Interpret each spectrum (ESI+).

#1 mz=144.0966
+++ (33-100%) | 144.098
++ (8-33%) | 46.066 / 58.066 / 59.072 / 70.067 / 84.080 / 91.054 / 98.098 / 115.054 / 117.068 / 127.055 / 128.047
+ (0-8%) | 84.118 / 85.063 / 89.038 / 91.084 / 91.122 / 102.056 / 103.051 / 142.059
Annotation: No confident match or formula. Eluted at 1125 s.

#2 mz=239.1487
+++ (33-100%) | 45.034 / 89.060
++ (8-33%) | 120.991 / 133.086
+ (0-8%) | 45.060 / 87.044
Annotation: Likely pentaethylene glycol, OCCOCCOCCOCCOCCO or a close isomer (C10H22O6, [M+H]+). Confidence 0.80. Eluted at 1127 s.
Annotated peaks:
45.034 C2H5O+ loss of C8H18O5
89.060 C4H9O2+ loss of C6H14O4
133.086 C6H13O3+ loss of C4H10O3
Possible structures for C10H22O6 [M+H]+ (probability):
pentaethylene glycol, OCCOCCOCCOCCOCCO, p=38%
something else, p=62%

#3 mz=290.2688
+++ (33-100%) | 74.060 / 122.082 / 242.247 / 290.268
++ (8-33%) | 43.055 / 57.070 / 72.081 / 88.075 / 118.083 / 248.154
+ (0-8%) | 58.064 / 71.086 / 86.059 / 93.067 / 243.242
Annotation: [M+H]+ of C16H35NO3; a weak lead is N,N-bis(2-hydroxyethyl)dodecan-1-amine oxide, CCCCCCCCCCCC[N+]([O-])(CCO)CCO or something close to it. Class: Organonitrogen compounds. Confidence 0.51. Eluted at 1127 s.
Annotated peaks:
43.055 C3H7+
57.070 C4H9+
71.086 C5H11+
72.081 C4H10N+
74.060 C3H8NO+
86.059 C4H8NO+
88.075 C4H10NO+
242.247 C15H32NO+ loss of CH4O2
290.268 precursor
Possible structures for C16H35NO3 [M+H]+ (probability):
N,N-bis(2-hydroxyethyl)dodecan-1-amine oxide, CCCCCCCCCCCC[N+]([O-])(CCO)CCO, p=30%
something else, p=70%

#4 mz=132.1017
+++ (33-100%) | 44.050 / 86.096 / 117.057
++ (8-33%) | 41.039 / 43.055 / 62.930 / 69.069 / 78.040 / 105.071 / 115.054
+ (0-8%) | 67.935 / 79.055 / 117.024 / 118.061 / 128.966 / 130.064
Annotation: Ion formula C6H14NO2+; adduct and structure open. This scan alone may not settle the call. Eluted at 1132 s.

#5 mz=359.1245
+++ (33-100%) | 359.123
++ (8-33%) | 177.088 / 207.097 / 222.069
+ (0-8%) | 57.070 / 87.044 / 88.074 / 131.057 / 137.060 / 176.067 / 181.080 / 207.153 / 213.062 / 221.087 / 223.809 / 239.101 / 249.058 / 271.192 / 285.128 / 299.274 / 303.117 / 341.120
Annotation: Low-mass fragments fit 87.044 C4H7O2+, 57.070 C4H9+. Eluted at 1133 s.

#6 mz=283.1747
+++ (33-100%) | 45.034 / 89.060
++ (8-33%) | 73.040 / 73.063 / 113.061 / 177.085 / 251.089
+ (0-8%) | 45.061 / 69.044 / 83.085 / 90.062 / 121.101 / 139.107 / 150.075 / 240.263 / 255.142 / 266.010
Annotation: Tentatively Hexaethylene glycol, OCCOCCOCCOCCOCCOCCO (C12H26O7, [M+H]+). This scan alone may not settle the call. Confidence 0.61. Eluted at 1134 s.
Annotated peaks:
45.034 C2H5O+
89.060 C4H9O2+ loss of C8H18O5
121.101 C9H13+ loss of C3H14O7
Possible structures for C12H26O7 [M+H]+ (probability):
Hexaethylene glycol, OCCOCCOCCOCCOCCOCCO, p=61%
something else, p=39%

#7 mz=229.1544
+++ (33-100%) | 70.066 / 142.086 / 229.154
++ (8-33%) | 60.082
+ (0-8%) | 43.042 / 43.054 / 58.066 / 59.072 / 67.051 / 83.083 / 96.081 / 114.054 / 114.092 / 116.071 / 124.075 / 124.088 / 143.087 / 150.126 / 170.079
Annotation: Tentatively Tmap, CC(C(=O)N1CCCC1C(=O)[O-])[N+](C)(C)C (C11H21N2O3, [M]+). Confidence 0.70. Eluted at 1145 s.
Annotated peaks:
60.082 C3H10N+ loss of C8H11NO3
70.066 C4H8N+ loss of C7H13NO3
114.054 C5H8NO2+ loss of C6H13NO
114.092 C6H12NO+ loss of C5H9NO2
116.071 C5H10NO2+ loss of C6H11NO
124.075 C7H10NO+ loss of C4H11NO2
142.086 C7H12NO2+ loss of C4H9NO
229.154 precursor
Possible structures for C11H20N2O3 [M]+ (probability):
Tmap, CC(C(=O)N1CCCC1C(=O)[O-])[N+](C)(C)C, p=70%
something else, p=30%

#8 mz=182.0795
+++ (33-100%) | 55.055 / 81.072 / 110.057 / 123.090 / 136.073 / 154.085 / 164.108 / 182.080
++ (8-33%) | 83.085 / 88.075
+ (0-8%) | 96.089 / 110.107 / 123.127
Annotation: Ion formula C7H13NNaO3+; adduct and structure open. This ion alone may not settle the call. Eluted at 1146 s.

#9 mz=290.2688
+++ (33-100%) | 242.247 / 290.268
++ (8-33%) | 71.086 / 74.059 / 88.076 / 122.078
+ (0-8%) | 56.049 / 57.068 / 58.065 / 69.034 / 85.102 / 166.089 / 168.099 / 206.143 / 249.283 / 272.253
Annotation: [M+H]+ of C16H35NO3; a weak lead is N,N-bis(2-hydroxyethyl)dodecan-1-amine oxide, CCCCCCCCCCCC[N+]([O-])(CCO)CCO or something close to it. Class: Organonitrogen compounds. Confidence 0.51. Eluted at 1148 s.
Annotated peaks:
56.049 C3H6N+
69.034 C4H5O+
71.086 C5H11+
85.102 C6H13+
88.076 C4H10NO+
242.247 C15H32NO+ loss of CH4O2
290.268 precursor
Possible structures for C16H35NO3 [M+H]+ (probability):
N,N-bis(2-hydroxyethyl)dodecan-1-amine oxide, CCCCCCCCCCCC[N+]([O-])(CCO)CCO, p=30%
something else, p=70%

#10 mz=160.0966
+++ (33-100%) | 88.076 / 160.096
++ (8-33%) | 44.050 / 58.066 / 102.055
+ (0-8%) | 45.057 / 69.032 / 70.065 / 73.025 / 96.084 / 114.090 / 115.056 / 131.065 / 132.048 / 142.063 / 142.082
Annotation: Likely Betonicine, C[N+]1(C)CC(O)CC1C(=O)[O-] (C7H13NO3, [M+H]+). Confidence 0.83. Eluted at 1152 s.
Annotated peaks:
44.050 C2H6N+ loss of C5H8O3
58.066 C3H8N+ dimethyliminium
70.065 C4H8N+ pyrrolinium (proline/pyrrolidine immonium)
88.076 C4H10NO+ loss of C3H4O2
102.055 C4H8NO2+ loss of C3H6O
114.090 C6H12NO+ loss of CH2O2
160.096 precursor
Possible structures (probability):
Betonicine, C[N+]1(C)CC(O)CC1C(=O)[O-] as [M+H]+, p=83%
4-methyl-1,4-oxazepane-6-carboxylic acid, CN1CCOCC(C(=O)O)C1 as [M+H]+, p=5%
4-hydroxy-1,1-dimethyl-3-pyrrolidin-1-iumcarboxylic acid, C[N+]1(C)CC(O)C(C(=O)O)C1 as [M]+, p=4%
something else, p=8%

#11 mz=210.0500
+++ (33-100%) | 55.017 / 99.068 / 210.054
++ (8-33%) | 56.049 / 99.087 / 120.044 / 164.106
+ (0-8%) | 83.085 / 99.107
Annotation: Low-mass fragments fit 56.049 C3H6N+, 55.017 C3H3O+. Eluted at 1163 s.

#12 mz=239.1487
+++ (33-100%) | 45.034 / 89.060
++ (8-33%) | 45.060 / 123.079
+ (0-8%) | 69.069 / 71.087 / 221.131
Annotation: Likely pentaethylene glycol, OCCOCCOCCOCCOCCO (C10H22O6, [M+H]+). Confidence 0.76. Eluted at 1164 s.
Annotated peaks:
45.034 C2H5O+ loss of C8H18O5
69.069 C5H9+ loss of C5H14O6
89.060 C4H9O2+ from *CCOCCO
Possible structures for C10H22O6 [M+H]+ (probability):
pentaethylene glycol, OCCOCCOCCOCCOCCO, p=76%
something else, p=24%

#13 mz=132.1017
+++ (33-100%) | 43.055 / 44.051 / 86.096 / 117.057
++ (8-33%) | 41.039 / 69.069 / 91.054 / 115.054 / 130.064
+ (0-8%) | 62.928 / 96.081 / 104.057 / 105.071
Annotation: Likely Leucine, CC(C)CC(N)C(=O)O or a close isomer (C6H13NO2, [M+H]+). Eluted at 1165 s.

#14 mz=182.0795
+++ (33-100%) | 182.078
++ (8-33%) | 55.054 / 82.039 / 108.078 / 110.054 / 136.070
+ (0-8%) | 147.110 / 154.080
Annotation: Likely formula C7H13NO3 ([M+Na]+, ion C7H13NNaO3+). This scan alone may not settle the call. Confidence 0.73. Eluted at 1168 s.
Annotated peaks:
55.054 C4H7+ loss of C3H6NNaO3
108.078 C5H11NNa+ loss of C2H2O3
182.078 precursor

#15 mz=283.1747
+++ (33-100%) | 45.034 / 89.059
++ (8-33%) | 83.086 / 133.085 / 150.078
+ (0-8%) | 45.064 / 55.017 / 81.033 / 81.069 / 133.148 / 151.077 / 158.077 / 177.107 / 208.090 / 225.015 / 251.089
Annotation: Tentatively Hexaethylene glycol, OCCOCCOCCOCCOCCOCCO (C12H26O7, [M+H]+). Confidence 0.66. Eluted at 1168 s.
Annotated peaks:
45.034 C2H5O+
81.033 C5H5O+
81.069 C6H9+
83.086 C6H11+
89.059 C4H9O2+ loss of C8H18O5
133.085 C6H13O3+ loss of C6H14O4
Possible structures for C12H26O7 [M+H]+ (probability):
Hexaethylene glycol, OCCOCCOCCOCCOCCOCCO, p=66%
something else, p=34%

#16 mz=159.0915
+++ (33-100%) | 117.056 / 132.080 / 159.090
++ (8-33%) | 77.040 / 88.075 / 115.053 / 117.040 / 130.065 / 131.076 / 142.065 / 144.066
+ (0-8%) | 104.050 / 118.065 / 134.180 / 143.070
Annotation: Likely formula C10H10N2 ([M+H]+, ion C10H11N2+). This scan alone may not settle the call. Confidence 0.75. Eluted at 1170 s.
Annotated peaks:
104.050 C7H6N+ loss of C3H5N
117.056 C8H7N+•
118.065 C8H8N+ loss of C2H3N
130.065 C9H8N+ loss of CH3N
132.080 C9H10N+ loss of HCN
142.065 C10H8N+ loss of NH3
Possible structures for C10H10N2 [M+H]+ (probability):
1,2,3,4-tetrahydropyrrolo[2,3-b]indole, c1ccc2c3c([nH]c2c1)NCC3, p=13%
something else, p=87%

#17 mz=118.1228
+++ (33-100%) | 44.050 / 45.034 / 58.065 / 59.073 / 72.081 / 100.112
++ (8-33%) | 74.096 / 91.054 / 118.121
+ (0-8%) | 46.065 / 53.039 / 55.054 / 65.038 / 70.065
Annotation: Likely N,N-Diethylethanolamine, CCN(CC)CCO (C6H15NO, [M+H]+). Class: Organonitrogen compounds. Confidence 0.80. Eluted at 1179 s.
Annotated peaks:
44.050 C2H6N+ loss of C4H10O
45.034 C2H5O+ loss of C4H11N
46.065 C2H8N+ loss of C4H8O
55.054 C4H7+ loss of C2H9NO
58.065 C3H8N+ loss of C3H8O
70.065 C4H8N+ loss of C2H8O
72.081 C4H10N+ loss of C2H6O
74.096 C4H12N+ loss of C2H4O
100.112 C6H14N+ loss of H2O
118.121 precursor
Possible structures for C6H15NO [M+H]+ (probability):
N,N-Diethylethanolamine, CCN(CC)CCO, p=80%
something else, p=20%

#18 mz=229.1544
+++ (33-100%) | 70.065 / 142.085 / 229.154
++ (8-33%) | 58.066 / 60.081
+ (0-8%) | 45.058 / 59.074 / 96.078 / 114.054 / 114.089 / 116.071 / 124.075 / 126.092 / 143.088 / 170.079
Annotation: Likely Tmap, CC(C(=O)N1CCCC1C(=O)[O-])[N+](C)(C)C (C11H21N2O3, [M]+). Class: Carboxylic acids and derivatives. Confidence 0.70. Eluted at 1179 s.
Annotated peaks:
58.066 C3H8N+ loss of C8H13NO3
60.081 C3H10N+ protonated trimethylamine
70.065 C4H8N+ pyrrolinium (proline/pyrrolidine immonium)
114.054 C5H8NO2+ loss of C6H13NO
116.071 C5H10NO2+ loss of C6H11NO
124.075 C7H10NO+ loss of C4H11NO2
229.154 precursor
Possible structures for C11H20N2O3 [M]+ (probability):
Tmap, CC(C(=O)N1CCCC1C(=O)[O-])[N+](C)(C)C, p=70%
something else, p=30%

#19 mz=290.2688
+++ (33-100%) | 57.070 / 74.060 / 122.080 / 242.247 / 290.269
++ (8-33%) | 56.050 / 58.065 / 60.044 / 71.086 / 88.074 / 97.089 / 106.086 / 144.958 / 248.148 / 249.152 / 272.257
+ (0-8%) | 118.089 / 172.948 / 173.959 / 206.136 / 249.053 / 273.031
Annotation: [M+H]+ of C16H35NO3; a weak lead is N,N-bis(2-hydroxyethyl)dodecan-1-amine oxide, CCCCCCCCCCCC[N+]([O-])(CCO)CCO or something close to it. Confidence 0.50. Eluted at 1181 s.
Annotated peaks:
56.050 C3H6N+
57.070 C4H9+
58.065 C3H8N+
60.044 C2H6NO+
71.086 C5H11+
74.060 C3H8NO+
106.086 C4H12NO2+ loss of C12H24O
122.080 C4H12NO3+ loss of C12H24
242.247 C15H32NO+ loss of CH4O2
272.257 C16H34NO2+ loss of H2O
290.269 precursor
Possible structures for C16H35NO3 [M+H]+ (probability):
N,N-bis(2-hydroxyethyl)dodecan-1-amine oxide, CCCCCCCCCCCC[N+]([O-])(CCO)CCO, p=29%
something else, p=71%

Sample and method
Species: Homo sapiens
Instrument: 6545 Q-TOF LC/MS
Sample metadata: dose: 15 uL injection
Project: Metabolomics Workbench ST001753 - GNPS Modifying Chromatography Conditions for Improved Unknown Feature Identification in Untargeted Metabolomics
